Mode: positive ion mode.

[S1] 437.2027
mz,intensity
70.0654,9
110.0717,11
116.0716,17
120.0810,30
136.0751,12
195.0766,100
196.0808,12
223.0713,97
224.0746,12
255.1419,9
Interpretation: Ion formula probably C20H29N4O7+. Estimated probability 0.58. RT = 200 s.
Peaks: 70.0654 C4H8N+; 110.0717 C5H8N3+; 116.0716 C5H10NO2+; 120.0810 C8H10N+; 136.0751 C8H10NO+; 195.0766 C9H11N2O3+; 223.0713 C10H11N2O4+

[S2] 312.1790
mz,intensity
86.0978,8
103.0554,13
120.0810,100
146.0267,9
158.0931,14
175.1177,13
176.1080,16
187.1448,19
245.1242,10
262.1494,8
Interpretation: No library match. Formula: undetermined. Low-mass fragments fit 120.0810 C8H10N+. RT = 199 s

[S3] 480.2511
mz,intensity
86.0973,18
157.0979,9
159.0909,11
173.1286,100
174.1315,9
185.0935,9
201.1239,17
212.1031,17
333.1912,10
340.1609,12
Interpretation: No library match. Formula: undetermined. Low-mass fragments fit 173.1286 C8H17N2O2+, 157.0979 C7H13N2O2+. RT = 207 s

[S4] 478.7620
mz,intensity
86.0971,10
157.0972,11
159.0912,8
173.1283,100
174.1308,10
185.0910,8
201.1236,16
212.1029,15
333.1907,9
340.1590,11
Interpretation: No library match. Formula: undetermined. Low-mass fragments fit 157.0972 C7H13N2O2+, 86.0971 C5H12N+. RT = 206 s

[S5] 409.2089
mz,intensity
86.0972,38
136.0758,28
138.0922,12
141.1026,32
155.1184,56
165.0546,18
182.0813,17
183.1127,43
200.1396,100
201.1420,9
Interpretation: [M+H]+ of C19H28N4O6; a weak lead is Asn-Leu-Tyr, CC(C)CC(NC(=O)C(N)CC(N)=O)C(=O)NC(Cc1ccc(O)cc1)C(=O)O or something close to it. Likely class: Polypeptides. Estimated probability 0.52. RT = 201 s.
Possible structures for C19H28N4O6 [M+H]+ (probability): Asn-Leu-Tyr, CC(C)CC(NC(=O)C(N)CC(N)=O)C(=O)NC(Cc1ccc(O)cc1)C(=O)O: 0.42; Asn-Ile-Tyr, CCC(C)C(NC(=O)C(N)CC(N)=O)C(=O)NC(Cc1ccc(O)cc1)C(=O)O: 0.10; none of these: 0.48
Peaks: 86.0972 C5H12N+; 136.0758 C8H10NO+; 138.0922 C8H12NO+; 141.1026 C7H13N2O+; 155.1184 C8H15N2O+; 165.0546 C9H9O3+; 182.0813 C9H12NO3+; 183.1127 C9H15N2O2+; 200.1396 C9H18N3O2+

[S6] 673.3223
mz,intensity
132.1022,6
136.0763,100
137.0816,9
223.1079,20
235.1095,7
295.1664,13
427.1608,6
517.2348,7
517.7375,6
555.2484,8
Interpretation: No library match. Formula: undetermined. Low-mass fragments fit 136.0763 C8H10NO+, 132.1022 C6H14NO2+. RT = 214 s

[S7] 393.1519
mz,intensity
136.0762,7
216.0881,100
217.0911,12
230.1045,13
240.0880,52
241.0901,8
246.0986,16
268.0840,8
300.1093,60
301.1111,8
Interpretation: [M+H]+ of C16H20N6O6; best candidate, uncertain: COC(=O)NC(C(=O)OC)C(O)Cc1c(C)nc2n(C)c3nc[nH]c3c(=O)n12. Estimated probability 0.64. RT = 207 s.
Possible structures for C16H20N6O6 [M+H]+ (probability): COC(=O)NC(C(=O)OC)C(O)Cc1c(C)nc2n(C)c3nc[nH]c3c(=O)n12: 0.64; COC(=O)NC(CC(O)c1c(C)nc2n(C)c3nc[nH]c3c(=O)n12)C(=O)OC (in silico): 0.03; none of these: 0.33
Peaks: 136.0762 C8H10NO+; 216.0881 C10H10N5O+; 230.1045 C11H12N5O+; 268.0840 C13H10N5O2+; 300.1093 C14H14N5O3+ loss of C2H7NO3

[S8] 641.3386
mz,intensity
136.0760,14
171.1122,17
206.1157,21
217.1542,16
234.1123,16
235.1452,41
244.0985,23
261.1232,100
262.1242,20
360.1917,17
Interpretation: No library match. Formula: undetermined. Low-mass fragments fit 136.0760 C8H10NO+. RT = 207 s

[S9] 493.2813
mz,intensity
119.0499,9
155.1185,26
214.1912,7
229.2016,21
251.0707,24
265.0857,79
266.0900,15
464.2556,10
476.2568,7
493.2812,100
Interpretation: [M+H]+ of C28H36N4O4; a weak lead is O=C1C2c3cc(ccc3OC2c2ccc(O)cc2)C2CC(O)=NCCCN1CCCCNCCCN2 or something close to it. Estimated probability 0.51. RT = 215 s.
Possible structures for C28H36N4O4 [M+H]+ (probability): O=C1C2c3cc(ccc3OC2c2ccc(O)cc2)C2CC(O)=NCCCN1CCCCNCCCN2: 0.35; O=C1CC2NCCCNCCCCN(CCCN1)C(=O)C=Cc1ccc(O)c(c1)Oc1ccc2cc1: 0.12; O=C1CC2NCCCNCCCCN(CCCN1)C(=O)C1c3c(cccc32)OC1c1ccc(O)cc1: 0.11; O=C1CC2NCCCCNCCCN(CCCN1)C(=O)C1c3cc2ccc3OC1c1ccc(O)cc1: 0.06; none of these: 0.36
Peaks: 119.0499 C8H7O+; 155.1185 C8H15N2O+; 214.1912 C11H24N3O+; 251.0707 C16H11O3+; 265.0857 C17H13O3+; 464.2556 C27H34N3O4+ loss of CH3N; 476.2568 C28H34N3O4+ loss of NH3; 493.2812 precursor

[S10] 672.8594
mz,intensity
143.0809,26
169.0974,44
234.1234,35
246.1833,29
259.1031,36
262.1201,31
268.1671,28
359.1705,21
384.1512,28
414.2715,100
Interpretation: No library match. Formula: undetermined. Low-mass fragments fit 169.0974 C8H13N2O2+. RT = 203 s

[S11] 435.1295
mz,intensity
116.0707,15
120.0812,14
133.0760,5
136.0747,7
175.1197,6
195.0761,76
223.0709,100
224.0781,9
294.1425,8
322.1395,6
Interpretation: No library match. Formula: undetermined. Low-mass fragments fit 133.0760 C8H9N2+, 120.0812 C8H10N+, 116.0707 C5H10NO2+. RT = 198 s

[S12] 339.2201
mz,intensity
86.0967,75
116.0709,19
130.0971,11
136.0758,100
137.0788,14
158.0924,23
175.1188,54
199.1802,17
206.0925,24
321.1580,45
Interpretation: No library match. Formula: undetermined. Low-mass fragments fit 136.0758 C8H10NO+, 116.0709 C5H10NO2+, 86.0967 C5H12N+. RT = 217 s

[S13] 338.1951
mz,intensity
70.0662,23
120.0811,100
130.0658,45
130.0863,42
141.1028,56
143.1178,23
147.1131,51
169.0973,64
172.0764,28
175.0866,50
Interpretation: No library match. Formula: undetermined. Low-mass fragments fit 147.1131 C6H15N2O2+, 143.1178 C7H15N2O+, 141.1028 C7H13N2O+, 130.0863 C6H12NO2+, 130.0658 C9H8N+, 120.0811 C8H10N+. RT = 202 s

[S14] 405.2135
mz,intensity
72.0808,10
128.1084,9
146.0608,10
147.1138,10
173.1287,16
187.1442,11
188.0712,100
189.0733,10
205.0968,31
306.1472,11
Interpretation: Likely CC(C)C(N)C(=O)NC(C(=O)NC(Cc1c[nH]c2ccccc12)C(=O)O)C(C)O or a close isomer (C20H28N4O5, [M+H]+). Estimated probability 0.71. RT = 217 s.
Possible structures for C20H28N4O5 [M+H]+ (probability): CC(C)C(N)C(=O)NC(C(=O)NC(Cc1c[nH]c2ccccc12)C(=O)O)C(C)O: 0.71; none of these: 0.29
Peaks: 72.0808 C4H10N+; 146.0608 C9H8NO+; 147.1138 C6H15N2O2+; 173.1287 C8H17N2O2+; 187.1442 C9H19N2O2+; 188.0712 C11H10NO2+; 205.0968 C11H13N2O2+

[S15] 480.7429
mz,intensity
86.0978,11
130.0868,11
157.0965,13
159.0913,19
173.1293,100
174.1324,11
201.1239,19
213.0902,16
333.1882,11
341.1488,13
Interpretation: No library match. Formula: undetermined. Low-mass fragments fit 173.1293 C8H17N2O2+, 130.0868 C6H12NO2+. RT = 210 s

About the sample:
Species: Acinonyx jubatus
Instrument: maXis
Study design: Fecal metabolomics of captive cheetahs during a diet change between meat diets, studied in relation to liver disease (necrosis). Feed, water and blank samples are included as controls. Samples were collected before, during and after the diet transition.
Sample metadata: material: feces; health: healthy; time: Day 11; treatment: diet change to new meat diet; method: C18 positive ESI maXis
Dataset: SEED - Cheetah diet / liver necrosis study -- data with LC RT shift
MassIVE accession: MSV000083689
